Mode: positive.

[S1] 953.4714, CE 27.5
(67.0549;8)(C5H7+)  (71.0498;50)(C4H7O+)  (81.0704;9)(C6H9+)  (83.0496;16)(C5H7O+)  (85.0289;81)(C4H5O2+)  (85.0652;10)(C5H9O+)  (93.0702;9)(C7H9+)  (105.0701;11)(C8H9+)  (111.0442;15)(C6H7O2+)  (121.1012;10)(C9H13+)  (127.0389;13)(C6H7O3+)  (129.0546;22)(C6H9O3+)  (131.0854;8)(C10H11+)  (133.1010;10)(C10H13+)  (143.0853;11)(C11H11+)  (145.1010;11)(C11H13+)  (147.1166;19)(C11H15+)  (157.1009;22)(C12H13+)  (159.1167;15)(C12H15+)  (171.1165;10)(C13H15+)  (253.1947;100)(C19H25+)  (395.2936;10)(C27H39O2+)
Call: Ion formula probably C48H73O19+. (p = 0.82).

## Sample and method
Species named by the depositors: Dioscorea bulbifera
MS platform: Q Exactive
Data set: Reference metabolome of Dioscorea bulbifera, several tissues, redundant spectra removed
